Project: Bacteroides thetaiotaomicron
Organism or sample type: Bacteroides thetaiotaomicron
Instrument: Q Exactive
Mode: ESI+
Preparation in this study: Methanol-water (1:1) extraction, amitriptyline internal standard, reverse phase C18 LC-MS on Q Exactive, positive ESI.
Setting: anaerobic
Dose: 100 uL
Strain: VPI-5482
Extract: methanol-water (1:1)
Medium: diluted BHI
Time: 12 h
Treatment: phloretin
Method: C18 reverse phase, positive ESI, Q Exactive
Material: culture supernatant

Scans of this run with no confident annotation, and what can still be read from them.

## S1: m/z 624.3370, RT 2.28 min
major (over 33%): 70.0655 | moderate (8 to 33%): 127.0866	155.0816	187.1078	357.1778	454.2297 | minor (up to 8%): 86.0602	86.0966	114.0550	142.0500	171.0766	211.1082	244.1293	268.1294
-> Low-mass fragments fit 171.0766 C7H11N2O3+, 155.0816 C7H11N2O2+, 127.0866 C6H11N2O+, 86.0966 C5H12N+, 86.0602 C4H8NO+, 70.0655 C4H8N+.

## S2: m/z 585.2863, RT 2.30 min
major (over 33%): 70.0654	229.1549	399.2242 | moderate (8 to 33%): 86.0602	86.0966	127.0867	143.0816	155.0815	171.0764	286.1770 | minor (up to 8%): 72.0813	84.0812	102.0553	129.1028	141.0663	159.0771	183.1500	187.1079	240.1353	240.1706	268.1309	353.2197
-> Best ion formula, uncertain: C25H41N6O10+. Confidence 0.59.
Annotated peaks: 286.1770 = C13H24N3O4+; 229.1549 = C11H21N2O3+; 187.1079 = C8H15N2O3+; 183.1500 = C10H19N2O+; 171.0764 = C7H11N2O3+; 159.0771 = C6H11N2O3+; 155.0815 = C7H11N2O2+; 143.0816 = C6H11N2O2+; 141.0663 = C6H9N2O2+; 129.1028 = C6H13N2O+; 127.0867 = C6H11N2O+; 86.0966 = C5H12N+; 86.0602 = C4H8NO+; 84.0812 = C5H10N+; 72.0813 = C4H10N+; 70.0654 = C4H8N+

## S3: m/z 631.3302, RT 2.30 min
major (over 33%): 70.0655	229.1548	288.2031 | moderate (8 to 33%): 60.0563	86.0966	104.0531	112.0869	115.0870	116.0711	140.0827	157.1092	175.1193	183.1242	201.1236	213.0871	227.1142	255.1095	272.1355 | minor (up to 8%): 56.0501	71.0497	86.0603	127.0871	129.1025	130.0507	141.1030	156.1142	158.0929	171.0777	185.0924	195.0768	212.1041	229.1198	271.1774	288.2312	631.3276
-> Best ion formula, uncertain: C27H47N6O11+. This spectrum alone may not be enough to confirm it. Confidence 0.66.
Annotated peaks: 631.3276 = C27H47N6O11+ (precursor); 288.2031 = C12H26N5O3+; 272.1355 = C10H18N5O4+; 255.1095 = C10H15N4O4+; 229.1548 = C11H21N2O3+; 227.1142 = C9H15N4O3+; 213.0871 = C9H13N2O4+; 201.1236 = C9H17N2O3+; 185.0924 = C8H13N2O3+; 183.1242 = C8H15N4O+; 175.1193 = C6H15N4O2+; 158.0929 = C6H12N3O2+; 157.1092 = C6H13N4O+; 141.1030 = C7H13N2O+; 140.0827 = C6H10N3O+; 129.1025 = C6H13N2O+; 127.0871 = C6H11N2O+; 116.0711 = C5H10NO2+; 115.0870 = C5H11N2O+; 112.0869 = C5H10N3+; 86.0966 = C5H12N+; 86.0603 = C4H8NO+; 70.0655 = C4H8N+

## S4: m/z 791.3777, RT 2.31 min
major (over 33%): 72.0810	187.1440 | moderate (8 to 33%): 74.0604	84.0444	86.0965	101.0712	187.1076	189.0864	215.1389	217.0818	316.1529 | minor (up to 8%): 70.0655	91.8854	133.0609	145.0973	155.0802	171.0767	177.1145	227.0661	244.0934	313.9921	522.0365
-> Ion C32H55N8O15+, likely [M+H]+ of C32H54N8O15; structure open. Likely class: Carboxylic acids and derivatives. Confidence 0.90.
Annotated peaks: 227.0661 = C9H11N2O5+; 217.0818 = C8H13N2O5+; 215.1389 = C10H19N2O3+; 189.0864 = C7H13N2O4+; 187.1440 = C9H19N2O2+; 187.1076 = C8H15N2O3+; 171.0767 = C7H11N2O3+; 145.0973 = C6H13N2O2+; 133.0609 = C4H9N2O3+; 101.0712 = C4H9N2O+; 86.0965 = C5H12N+; 84.0444 = C4H6NO+; 74.0604 = C3H8NO+; 72.0810 = C4H10N+; 70.0655 = C4H8N+

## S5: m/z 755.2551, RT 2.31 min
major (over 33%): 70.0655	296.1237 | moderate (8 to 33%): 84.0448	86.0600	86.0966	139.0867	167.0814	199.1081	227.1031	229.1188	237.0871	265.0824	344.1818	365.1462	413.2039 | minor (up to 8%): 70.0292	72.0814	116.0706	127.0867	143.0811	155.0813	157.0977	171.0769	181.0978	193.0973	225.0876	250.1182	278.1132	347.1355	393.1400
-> Low-mass fragments fit 167.0814 C8H11N2O2+, 155.0813 C7H11N2O2+, 139.0867 C7H11N2O+, 127.0867 C6H11N2O+, 116.0706 C5H10NO2+, 86.0966 C5H12N+, 86.0600 C4H8NO+, 84.0448 C4H6NO+, 70.0655 C4H8N+.

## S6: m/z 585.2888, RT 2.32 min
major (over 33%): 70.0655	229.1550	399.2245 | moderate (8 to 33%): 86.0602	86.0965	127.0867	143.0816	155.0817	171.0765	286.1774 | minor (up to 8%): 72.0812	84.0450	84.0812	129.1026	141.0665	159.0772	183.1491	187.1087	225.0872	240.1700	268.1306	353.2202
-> Best ion formula, uncertain: C25H41N6O10+. Confidence 0.59.
Annotated peaks: 399.2245 = C18H31N4O6+; 229.1550 = C11H21N2O3+; 187.1087 = C8H15N2O3+; 183.1491 = C10H19N2O+; 171.0765 = C7H11N2O3+; 159.0772 = C6H11N2O3+; 155.0817 = C7H11N2O2+; 143.0816 = C6H11N2O2+; 141.0665 = C6H9N2O2+; 129.1026 = C6H13N2O+; 127.0867 = C6H11N2O+; 86.0965 = C5H12N+; 86.0602 = C4H8NO+; 70.0655 = C4H8N+

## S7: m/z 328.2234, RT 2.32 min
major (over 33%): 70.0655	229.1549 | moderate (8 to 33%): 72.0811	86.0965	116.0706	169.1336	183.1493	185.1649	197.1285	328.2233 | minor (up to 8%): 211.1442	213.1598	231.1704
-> [M+H]+ of C16H29N3O4; a weak lead is Diprotin B, CC(C)CC(NC(=O)C1CCCN1C(=O)C(N)C(C)C)C(=O)O or something close to it. Confidence 0.52.
Possible structures for C16H29N3O4 [M+H]+ (probability): Diprotin B, CC(C)CC(NC(=O)C1CCCN1C(=O)C(N)C(C)C)C(=O)O 0.30; CCC(C)C(NC(=O)C1CCCN1C(=O)C(N)C(C)C)C(=O)O 0.11; none of these 0.59
Annotated peaks: 328.2233 = C16H30N3O4+ (precursor); 231.1704 = C11H23N2O3+ (loss of C5H7NO); 229.1549 = C11H21N2O3+ (loss of C5H9NO); 211.1442 = C11H19N2O2+; 197.1285 = C10H17N2O2+; 185.1649 = C10H21N2O+; 183.1493 = C10H19N2O+; 169.1336 = C9H17N2O+; 116.0706 = C5H10NO2+; 86.0965 = C5H12N+; 72.0811 = C4H10N+; 70.0655 = C4H8N+

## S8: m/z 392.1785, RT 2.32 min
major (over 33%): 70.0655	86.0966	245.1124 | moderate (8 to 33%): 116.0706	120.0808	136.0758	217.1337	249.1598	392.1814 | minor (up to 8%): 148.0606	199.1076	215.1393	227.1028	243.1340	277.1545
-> Low-mass fragments fit 136.0758 C8H10NO+, 120.0808 C8H10N+, 116.0706 C5H10NO2+, 86.0966 C5H12N+, 70.0655 C4H8N+.

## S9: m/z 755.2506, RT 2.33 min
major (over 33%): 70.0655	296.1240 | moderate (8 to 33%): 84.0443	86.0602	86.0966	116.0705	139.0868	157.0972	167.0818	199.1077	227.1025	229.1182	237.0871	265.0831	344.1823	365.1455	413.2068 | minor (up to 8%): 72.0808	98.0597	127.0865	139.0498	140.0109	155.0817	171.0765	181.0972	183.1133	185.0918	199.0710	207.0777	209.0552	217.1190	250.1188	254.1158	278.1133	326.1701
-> Best ion formula, uncertain: C27H44N6O17P+. Confidence 0.53.
Annotated peaks: 296.1240 = C13H18N3O5+; 278.1133 = C13H16N3O4+; 250.1188 = C12H16N3O3+; 237.0871 = C11H13N2O4+; 207.0777 = C8H16O4P+; 183.1133 = C9H15N2O2+; 181.0972 = C9H13N2O2+; 167.0818 = C8H11N2O2+; 155.0817 = C7H11N2O2+; 140.0109 = C2H7NO4P+; 139.0868 = C7H11N2O+; 127.0865 = C6H11N2O+; 116.0705 = C5H10NO2+; 86.0966 = C5H12N+; 86.0602 = C4H8NO+; 84.0443 = C4H6NO+; 70.0655 = C4H8N+

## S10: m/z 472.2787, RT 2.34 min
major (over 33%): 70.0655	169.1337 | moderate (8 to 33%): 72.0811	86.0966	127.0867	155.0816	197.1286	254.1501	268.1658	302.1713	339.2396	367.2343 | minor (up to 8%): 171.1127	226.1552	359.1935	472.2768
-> Formula candidates: C24H39N3NaO5+ (100% of fragment height). Low-mass fragments fit 169.1337 C9H17N2O+, 155.0816 C7H11N2O2+, 127.0867 C6H11N2O+, 86.0966 C5H12N+, 72.0811 C4H10N+, 70.0655 C4H8N+.

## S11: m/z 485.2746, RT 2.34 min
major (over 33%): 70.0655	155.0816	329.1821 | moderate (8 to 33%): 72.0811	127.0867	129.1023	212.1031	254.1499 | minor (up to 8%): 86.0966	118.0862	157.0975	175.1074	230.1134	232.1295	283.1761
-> Ion C21H37N6O7+, likely [M+H]+ of C21H36N6O7; structure open. A better scan would help confirm this. Confidence 0.72.
Annotated peaks: 329.1821 = C14H25N4O5+; 254.1499 = C12H20N3O3+; 232.1295 = C9H18N3O4+; 212.1031 = C9H14N3O3+; 175.1074 = C7H15N2O3+; 155.0816 = C7H11N2O2+; 129.1023 = C6H13N2O+; 127.0867 = C6H11N2O+; 118.0862 = C5H12NO2+; 72.0811 = C4H10N+; 70.0655 = C4H8N+

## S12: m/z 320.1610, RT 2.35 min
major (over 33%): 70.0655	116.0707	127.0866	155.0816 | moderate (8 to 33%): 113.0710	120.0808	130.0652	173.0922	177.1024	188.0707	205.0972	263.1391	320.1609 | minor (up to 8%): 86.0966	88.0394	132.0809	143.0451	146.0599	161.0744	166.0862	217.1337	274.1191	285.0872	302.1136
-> [M+H]+ of C16H21N3O4; a weak lead is Gly-Phe-Pro, NCC(=O)NC(Cc1ccccc1)C(=O)N1CCCC1C(=O)O or something close to it. Confidence 0.52.
Possible structures for C16H21N3O4 [M+H]+ (probability): Gly-Phe-Pro, NCC(=O)NC(Cc1ccccc1)C(=O)N1CCCC1C(=O)O 0.34; Gly-Pro-Phe, NCC(=O)N1CCCC1C(=O)NC(Cc1ccccc1)C(=O)O 0.15; none of these 0.51
Annotated peaks: 320.1609 = C16H22N3O4+ (precursor); 274.1191 = C14H16N3O3+ (loss of C2H6O); 263.1391 = C14H19N2O3+ (loss of C2H3NO); 217.1337 = C13H17N2O+; 205.0972 = C11H13N2O2+; 188.0707 = C11H10NO2+; 177.1024 = C10H13N2O+; 173.0922 = C7H13N2O3+; 155.0816 = C7H11N2O2+; 146.0599 = C9H8NO+; 143.0451 = C5H7N2O3+; 130.0652 = C9H8N+; 127.0866 = C6H11N2O+; 120.0808 = C8H10N+; 116.0707 = C5H10NO2+; 113.0710 = C5H9N2O+; 86.0966 = C5H12N+; 70.0655 = C4H8N+

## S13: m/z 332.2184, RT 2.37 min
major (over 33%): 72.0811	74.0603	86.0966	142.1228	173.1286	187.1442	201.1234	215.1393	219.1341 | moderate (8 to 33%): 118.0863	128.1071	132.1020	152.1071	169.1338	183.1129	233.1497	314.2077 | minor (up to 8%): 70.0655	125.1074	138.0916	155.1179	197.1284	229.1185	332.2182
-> [M+H]+ of C15H29N3O5; a weak lead is Ile-Thr-Val, CCC(C)C(N)C(=O)NC(C(=O)NC(C(=O)O)C(C)C)C(C)O or something close to it. Confidence 0.52.
Possible structures for C15H29N3O5 [M+H]+ (probability): Ile-Thr-Val, CCC(C)C(N)C(=O)NC(C(=O)NC(C(=O)O)C(C)C)C(C)O 0.41; Leu-Thr-Val, CC(C)CC(N)C(=O)NC(C(=O)NC(C(=O)O)C(C)C)C(C)O 0.07; none of these 0.52
Annotated peaks: 332.2182 = C15H30N3O5+ (precursor); 314.2077 = C15H28N3O4+ (loss of H2O); 233.1497 = C10H21N2O4+ (loss of C5H9NO); 229.1185 = C10H17N2O4+; 219.1341 = C9H19N2O4+; 215.1393 = C10H19N2O3+; 201.1234 = C9H17N2O3+; 197.1284 = C10H17N2O2+; 187.1442 = C9H19N2O2+; 183.1129 = C9H15N2O2+; 173.1286 = C8H17N2O2+; 169.1338 = C9H17N2O+; 155.1179 = C8H15N2O+; 152.1071 = C9H14NO+; 142.1228 = C8H16NO+; 138.0916 = C8H12NO+; 132.1020 = C6H14NO2+; 128.1071 = C7H14NO+; 125.1074 = C7H13N2+; 118.0863 = C5H12NO2+; 86.0966 = C5H12N+; 74.0603 = C3H8NO+; 72.0811 = C4H10N+; 70.0655 = C4H8N+

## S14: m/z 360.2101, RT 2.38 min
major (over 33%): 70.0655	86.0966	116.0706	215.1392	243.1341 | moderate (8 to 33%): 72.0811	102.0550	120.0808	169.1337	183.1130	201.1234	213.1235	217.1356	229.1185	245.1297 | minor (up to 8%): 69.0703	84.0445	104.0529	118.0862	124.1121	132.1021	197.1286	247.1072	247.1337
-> Low-mass fragments fit 169.1337 C9H17N2O+, 120.0808 C8H10N+, 118.0862 C5H12NO2+, 116.0706 C5H10NO2+, 102.0550 C4H8NO2+, 86.0966 C5H12N+, 84.0445 C4H6NO+, 72.0811 C4H10N+, 70.0655 C4H8N+.

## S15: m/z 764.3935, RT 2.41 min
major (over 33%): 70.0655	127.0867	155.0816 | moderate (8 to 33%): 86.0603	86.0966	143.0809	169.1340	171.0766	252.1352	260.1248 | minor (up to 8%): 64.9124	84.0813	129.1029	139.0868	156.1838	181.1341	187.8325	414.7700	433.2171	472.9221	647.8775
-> Best ion formula, uncertain: C34H54N9O11+. Confidence 0.58.
Annotated peaks: 252.1352 = C12H18N3O3+; 181.1341 = C10H17N2O+; 171.0766 = C7H11N2O3+; 169.1340 = C9H17N2O+; 155.0816 = C7H11N2O2+; 143.0809 = C6H11N2O2+; 139.0868 = C7H11N2O+; 129.1029 = C6H13N2O+; 127.0867 = C6H11N2O+; 86.0966 = C5H12N+; 86.0603 = C4H8NO+; 84.0813 = C5H10N+; 70.0655 = C4H8N+

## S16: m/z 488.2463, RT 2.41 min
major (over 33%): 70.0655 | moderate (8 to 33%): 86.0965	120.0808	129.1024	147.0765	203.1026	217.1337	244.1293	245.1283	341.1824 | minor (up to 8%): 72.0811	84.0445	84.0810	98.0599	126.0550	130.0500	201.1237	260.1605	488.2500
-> Low-mass fragments fit 147.0765 C5H11N2O3+, 130.0500 C5H8NO3+, 129.1024 C6H13N2O+, 120.0808 C8H10N+, 86.0965 C5H12N+, 84.0810 C5H10N+, 72.0811 C4H10N+, 70.0655 C4H8N+.
